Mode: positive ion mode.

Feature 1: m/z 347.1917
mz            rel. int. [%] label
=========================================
56.0497       8             C3H6N+
60.0446       48            C2H6NO+
69.0699       6             C5H9+
70.0651       21            C4H8N+
72.0807       28            C4H10N+
74.0600       16            C3H8NO+
83.0600       6             C4H7N2+
84.0443       24            C4H6NO+
84.0807       25            C5H10N+
86.0963       100           C5H12N+
87.0550       8             C3H7N2O+
88.0391       3
105.0658      29            C3H9N2O2+
110.0712      7             C5H8N3+
113.0594      14            C6H9O2+
120.0803      6             C8H10N+
126.0548      3
129.1018      13            C6H13N2O+
130.0494      6             C5H8NO3+
130.0860      7             C6H12NO2+
132.1013      8             C6H14NO2+
136.0753      6             C8H10NO+
147.0760      9             C5H11N2O3+
147.1127      3
181.0604      8             C8H9N2O3+
216.0978      33            C8H14N3O4+
228.1337      8             C10H18N3O3+
329.1802      13            C14H25N4O5+ loss of H2O
-> [M+H]+ of C14H26N4O6; a weak lead is Ser-Gln-Ile, CCC(C)C(NC(=O)C(CCC(N)=O)NC(=O)C(N)CO)C(=O)O or something close to it. (p = 0.52). Eluted at 1.1 min.
Ranked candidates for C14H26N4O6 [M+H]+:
  13% Ser-Gln-Ile, CCC(C)C(NC(=O)C(CCC(N)=O)NC(=O)C(N)CO)C(=O)O
  10% Ser-Gln-Leu, CC(C)CC(NC(=O)C(CCC(N)=O)NC(=O)C(N)CO)C(=O)O
  77% none of these

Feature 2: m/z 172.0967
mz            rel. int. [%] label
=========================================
55.0545       28            C4H7+
56.0497       20            C3H6N+
56.9650       43
67.0542       20            C5H7+
70.0651       62            C4H8N+
72.0443       35            C3H6NO+
72.0807       39            C4H10N+
84.0443       73            C4H6NO+ loss of C4H8O2
84.0806       58            C5H10N+ loss of C3H4O3
84.9595       32
86.0964       20            C5H12N+ loss of C3H2O3
89.0709       25
89.9396       36
98.0599       34            C5H8NO+ loss of C3H6O2
107.9501      29
112.0754      23            C6H10NO+ loss of C2H4O2
126.0548      45            C6H8NO2+ loss of C2H6O
126.0911      100           C7H12NO+ loss of CH2O2
126.1275      63
127.0500      22
130.9662      84
131.0014      30
141.9855      21
148.9768      32
149.0118      37
154.0856      32            C8H12NO2+ loss of H2O
155.0442      21
172.0976      57            C8H14NO3+ precursor
-> Ion C8H14NO3+, likely [M+H]+ of C8H13NO3; structure open. (p = 0.75). Eluted at 1.1 min.

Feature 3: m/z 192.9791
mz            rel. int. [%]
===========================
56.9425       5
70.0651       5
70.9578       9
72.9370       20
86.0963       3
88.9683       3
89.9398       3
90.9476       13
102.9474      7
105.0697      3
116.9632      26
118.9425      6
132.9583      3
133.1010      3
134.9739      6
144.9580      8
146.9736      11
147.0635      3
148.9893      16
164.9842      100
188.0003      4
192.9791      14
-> Reads as iron adduct ion (FeC4H9O5+). (p = 0.93). Eluted at 1.1 min.

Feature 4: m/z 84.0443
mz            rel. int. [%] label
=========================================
53.0025       1
55.0545       2
56.0497       38            C3H6N+ loss of CO
67.0542       1
84.0443       100           C4H6NO+ precursor
-> Ion C4H6NO+, likely [M+H]+ of C4H5NO; structure open. (p = 0.80). Eluted at 1.1 min.

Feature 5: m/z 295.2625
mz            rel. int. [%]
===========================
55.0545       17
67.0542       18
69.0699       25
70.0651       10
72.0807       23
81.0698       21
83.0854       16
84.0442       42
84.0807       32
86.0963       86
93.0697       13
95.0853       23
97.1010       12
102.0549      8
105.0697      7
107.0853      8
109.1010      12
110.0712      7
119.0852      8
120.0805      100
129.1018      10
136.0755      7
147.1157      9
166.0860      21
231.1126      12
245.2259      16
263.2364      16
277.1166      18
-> Losses from the precursor: CH4O to 263.2364. Fragments with one fitting formula: 109.1010 C8H13+, 107.0853 C8H11+, 97.1010 C7H13+, 95.0853 C7H11+, 93.0697 C7H9+, 86.0963 C5H12N+, 84.0807 C5H10N+, 84.0442 C4H6NO+, 83.0854 C6H11+, 81.0698 C6H9+, 72.0807 C4H10N+, 70.0651 C4H8N+, 69.0699 C5H9+, 67.0542 C5H7+, 55.0545 C4H7+. Often a marker: 86.0963 (leucine or isoleucine immonium), 84.0807 (lysine or pipecolate immonium), 84.0442 (glutamate or glutamine fragment); isomers are possible. No formula scored well. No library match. Eluted at 1.1 min.

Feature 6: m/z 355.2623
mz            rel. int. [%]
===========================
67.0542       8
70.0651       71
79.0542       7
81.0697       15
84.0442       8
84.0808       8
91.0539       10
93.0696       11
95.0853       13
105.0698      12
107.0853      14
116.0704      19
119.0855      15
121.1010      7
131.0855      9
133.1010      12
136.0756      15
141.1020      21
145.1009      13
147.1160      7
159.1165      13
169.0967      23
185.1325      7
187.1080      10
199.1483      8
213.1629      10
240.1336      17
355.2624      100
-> Fragments with one fitting formula: 159.1165 C12H15+, 147.1160 C11H15+, 145.1009 C11H13+, 141.1020 C7H13N2O+, 136.0756 C8H10NO+, 133.1010 C10H13+, 131.0855 C10H11+, 121.1010 C9H13+, 119.0855 C9H11+, 116.0704 C5H10NO2+, 107.0853 C8H11+, 105.0698 C8H9+, 95.0853 C7H11+, 93.0696 C7H9+, 91.0539 C7H7+, 84.0808 C5H10N+, 84.0442 C4H6NO+, 81.0697 C6H9+, 79.0542 C6H7+, 70.0651 C4H8N+, 67.0542 C5H7+. Often a marker: 136.0756 (tyrosine immonium), 70.0651 (proline immonium); isomers are possible. No formula scored well. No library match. Eluted at 1.2 min.

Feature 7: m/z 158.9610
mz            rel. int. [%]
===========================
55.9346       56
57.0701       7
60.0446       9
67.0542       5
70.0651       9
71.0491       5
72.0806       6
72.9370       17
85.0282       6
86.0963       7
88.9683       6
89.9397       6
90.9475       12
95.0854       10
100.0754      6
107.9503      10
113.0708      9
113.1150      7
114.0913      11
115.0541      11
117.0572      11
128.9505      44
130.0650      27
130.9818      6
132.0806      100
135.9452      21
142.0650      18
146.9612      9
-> Reads as iron adduct ion (FeC3H5NO3+). (p = 0.97). Eluted at 1.2 min.

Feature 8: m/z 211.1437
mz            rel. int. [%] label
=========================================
55.0545       6             C4H7+
67.0542       3             C5H7+
69.0698       5             C5H9+
70.0651       70            C4H8N+
72.0443       3
72.0807       10            C4H10N+
81.0333       3             C5H5O+
81.0698       3             C6H9+
83.0489       3             C5H7O+
84.0442       5             C4H6NO+
84.0807       11            C5H10N+
86.0963       40            C5H12N+
91.0540       4             C7H7+
93.0696       3             C7H9+
95.0854       6             C7H11+
98.0599       20            C5H8NO+
114.0913      8             C6H12NO+ loss of C5H7NO
120.0807      5             C8H10N+ loss of C3H9NO2
127.0862      3
137.0456      3
138.1275      10            C9H16N+ loss of C2H3NO2
154.0735      3
155.1534      4             C9H19N2+ loss of C2O2
183.1131      4             C9H15N2O2+ loss of C2H4
183.1490      13            C10H19N2O+ loss of CO
187.9164      3
193.9727      14
211.1439      100           C11H19N2O2+ precursor
-> [M+H]+ of C11H18N2O2; probably Cyclo(proline-leucine), CC(C)CC1NC(=O)C2CCCN2C1=O or a near isomer. (p = 0.87). Eluted at 1.2 min.
Ranked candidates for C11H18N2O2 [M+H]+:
  36% Cyclo(proline-leucine), CC(C)CC1NC(=O)C2CCCN2C1=O
  64% none of these

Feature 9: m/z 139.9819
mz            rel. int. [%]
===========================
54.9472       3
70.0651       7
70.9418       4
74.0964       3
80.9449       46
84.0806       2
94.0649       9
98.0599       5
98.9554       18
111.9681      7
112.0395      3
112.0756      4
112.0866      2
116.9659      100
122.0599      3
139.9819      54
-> Likely inorganic or metal-containing ion. (p = 0.80). Eluted at 1.2 min.

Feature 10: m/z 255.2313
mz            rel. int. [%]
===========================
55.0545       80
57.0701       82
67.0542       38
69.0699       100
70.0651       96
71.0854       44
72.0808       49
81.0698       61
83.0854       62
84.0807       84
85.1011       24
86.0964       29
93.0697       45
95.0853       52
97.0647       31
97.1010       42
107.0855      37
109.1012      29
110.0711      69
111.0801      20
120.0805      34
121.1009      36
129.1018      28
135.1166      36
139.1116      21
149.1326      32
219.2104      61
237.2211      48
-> Losses from the precursor: H2O to 237.2211, 2 H2O to 219.2104. Fragments with one fitting formula: 139.1116 C9H15O+, 111.0801 C7H11O+, 109.1012 C8H13+, 97.1010 C7H13+, 97.0647 C6H9O+, 95.0853 C7H11+, 85.1011 C6H13+, 83.0854 C6H11+, 81.0698 C6H9+, 71.0854 C5H11+, 69.0699 C5H9+, 67.0542 C5H7+, 57.0701 C4H9+, 55.0545 C4H7+. No formula scored well. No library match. Eluted at 1.2 min.

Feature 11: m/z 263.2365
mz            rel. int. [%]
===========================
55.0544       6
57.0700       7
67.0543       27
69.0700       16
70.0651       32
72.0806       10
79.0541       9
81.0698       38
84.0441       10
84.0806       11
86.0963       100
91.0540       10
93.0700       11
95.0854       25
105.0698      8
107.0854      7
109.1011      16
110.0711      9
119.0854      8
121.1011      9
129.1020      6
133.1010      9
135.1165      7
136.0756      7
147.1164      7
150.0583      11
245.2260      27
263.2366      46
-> Losses from the precursor: H2O to 245.2260. Fragments with one fitting formula: 147.1164 C11H15+, 135.1165 C10H15+, 133.1010 C10H13+, 121.1011 C9H13+, 119.0854 C9H11+, 109.1011 C8H13+, 107.0854 C8H11+, 105.0698 C8H9+, 95.0854 C7H11+, 93.0700 C7H9+, 91.0540 C7H7+, 81.0698 C6H9+, 79.0541 C6H7+, 69.0700 C5H9+, 67.0543 C5H7+, 57.0700 C4H9+, 55.0544 C4H7+. No formula scored well. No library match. Eluted at 1.2 min.

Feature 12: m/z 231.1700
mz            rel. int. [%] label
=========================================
55.0545       6             C4H7+
69.0699       8             C5H9+
70.0651       3
72.0807       53            C4H10N+
84.0806       3
86.0963       100           C5H12N+
118.0860      2
132.1017      3
185.1646      3
231.1702      10            C11H23N2O3+ precursor
-> [M+H]+ of C11H22N2O3; a weak lead is H-Ile-Val-OH, CCC(C)C(N)C(=O)NC(C(=O)O)C(C)C or something close to it. (p = 0.51). Eluted at 1.3 min.
Ranked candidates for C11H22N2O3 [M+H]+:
  51% H-Ile-Val-OH, CCC(C)C(N)C(=O)NC(C(=O)O)C(C)C
  6% Leucylvaline, CC(C)CC(N)C(=O)NC(C(=O)O)C(C)C
  43% none of these

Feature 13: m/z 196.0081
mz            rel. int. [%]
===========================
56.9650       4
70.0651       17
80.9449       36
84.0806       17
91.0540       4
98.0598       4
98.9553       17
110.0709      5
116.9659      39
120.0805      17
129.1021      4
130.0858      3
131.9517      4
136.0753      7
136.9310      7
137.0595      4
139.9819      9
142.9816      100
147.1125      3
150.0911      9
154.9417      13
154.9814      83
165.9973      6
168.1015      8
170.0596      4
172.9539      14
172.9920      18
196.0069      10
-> Likely metal adduct ion. (p = 0.66). Eluted at 1.3 min.

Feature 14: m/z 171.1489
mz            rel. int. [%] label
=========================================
55.0545       42            C4H7+
67.0543       7             C5H7+
69.0698       19            C5H9+
70.0651       9             C4H8N+
72.0443       100           C3H6NO+ loss of C6H13N
72.0807       63            C4H10N+ loss of C5H9NO
79.0542       7             C6H7+ loss of C3H12N2O
81.0698       7             C6H9+ loss of C3H10N2O
83.0853       31            C6H11+ loss of C3H8N2O
84.0442       15            C4H6NO+ loss of C5H13N
84.0807       9             C5H10N+ loss of C4H9NO
86.0599       7             C4H8NO+ loss of C5H11N
86.0962       40            C5H12N+ loss of C4H7NO
89.0707       81            C3H9N2O+ loss of C6H10
93.0696       6             C7H9+ loss of C2H10N2O
97.0646       9             C6H9O+ loss of C3H10N2
97.1011       9             C7H13+ loss of C2H6N2O
98.0599       7             C5H8NO+ loss of C4H11N
98.0963       23            C6H12N+ loss of C3H7NO
100.0754      9             C5H10NO+ loss of C4H9N
107.0851      7             C8H11+ loss of CH8N2O
116.9660      15
125.0962      6             C8H13O+ loss of CH6N2
126.0548      10
126.0911      21            C7H12NO+ loss of C2H7N
142.9816      15
143.1175      17            C7H15N2O+ loss of C2H4
171.1488      93            C9H19N2O+ precursor
-> Ion C9H19N2O+, likely [M+H]+ of C9H18N2O; structure open. (p = 0.89). Eluted at 1.3 min.
Ranked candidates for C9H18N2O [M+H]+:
  15% 3-Cyclohexyl-1,1-dimethylurea, CN(C)C(=O)NC1CCCCC1
  4% [(E)-hex-2-enyl] N,N-dimethylcarbamimidate, CCCC=CCOC(=N)N(C)C
  81% none of these

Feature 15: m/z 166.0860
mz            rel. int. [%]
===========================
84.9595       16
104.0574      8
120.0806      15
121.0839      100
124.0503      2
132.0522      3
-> Ion formula C9H12NO2+; adduct and structure open. May be an in-source fragment. Much of the strong signal is not assigned to this ion. Eluted at 1.3 min.

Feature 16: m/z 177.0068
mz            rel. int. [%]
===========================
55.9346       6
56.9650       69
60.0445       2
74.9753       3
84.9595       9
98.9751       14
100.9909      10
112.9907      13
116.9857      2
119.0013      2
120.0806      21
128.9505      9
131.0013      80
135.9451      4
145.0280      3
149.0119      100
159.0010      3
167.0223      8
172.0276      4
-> Reads as calcium adduct ion (CaC4H9O5+). (p = 0.95). Eluted at 1.3 min.

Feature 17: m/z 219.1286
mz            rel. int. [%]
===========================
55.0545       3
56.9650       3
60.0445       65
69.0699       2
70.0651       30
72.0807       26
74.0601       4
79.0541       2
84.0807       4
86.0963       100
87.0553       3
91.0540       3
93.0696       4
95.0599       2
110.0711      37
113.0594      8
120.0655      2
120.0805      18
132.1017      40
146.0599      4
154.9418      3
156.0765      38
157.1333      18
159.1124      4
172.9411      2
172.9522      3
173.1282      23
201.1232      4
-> Fragments with one fitting formula: 157.1333 C8H17N2O+, 86.0963 C5H12N+, 72.0807 C4H10N+, 70.0651 C4H8N+, 60.0445 C2H6NO+. Often a marker: 86.0963 (leucine or isoleucine immonium), 70.0651 (proline immonium); isomers are possible. No formula scored well. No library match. Eluted at 1.3 min.

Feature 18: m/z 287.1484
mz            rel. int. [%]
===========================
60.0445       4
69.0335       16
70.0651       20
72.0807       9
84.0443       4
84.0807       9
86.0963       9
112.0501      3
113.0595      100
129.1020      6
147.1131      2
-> Fragments with one fitting formula: 129.1020 C6H13N2O+, 113.0595 C6H9O2+, 86.0963 C5H12N+, 84.0807 C5H10N+, 72.0807 C4H10N+, 70.0651 C4H8N+, 69.0335 C4H5O+. Often a marker: 70.0651 (proline immonium); isomers are possible. No formula scored well. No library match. Eluted at 1.3 min.

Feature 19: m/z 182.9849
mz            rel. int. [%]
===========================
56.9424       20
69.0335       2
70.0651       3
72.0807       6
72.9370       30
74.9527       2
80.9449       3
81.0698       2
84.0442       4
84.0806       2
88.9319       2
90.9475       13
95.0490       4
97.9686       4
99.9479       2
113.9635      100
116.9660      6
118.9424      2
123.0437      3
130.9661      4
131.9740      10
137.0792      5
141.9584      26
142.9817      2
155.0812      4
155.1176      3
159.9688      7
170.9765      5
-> Likely inorganic or metal-containing ion. (p = 0.80). Eluted at 1.4 min.

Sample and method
Source: Mus musculus
Mass spectrometer: Q Exactive
Study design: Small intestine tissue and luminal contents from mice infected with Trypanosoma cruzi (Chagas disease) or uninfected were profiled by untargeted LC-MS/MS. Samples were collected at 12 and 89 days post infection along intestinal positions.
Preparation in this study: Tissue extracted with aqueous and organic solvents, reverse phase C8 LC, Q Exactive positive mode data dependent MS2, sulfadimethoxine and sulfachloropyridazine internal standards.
Run details: treatment: uninfected control; setting: ileum; time: 89 days post infection; health: healthy; distance from anus: 10 cm; material: small intestine tissue; method: C8 reverse phase, positive mode, Q Exactive ddMS2
Title: Mice GIMap Small-Intestine Positive
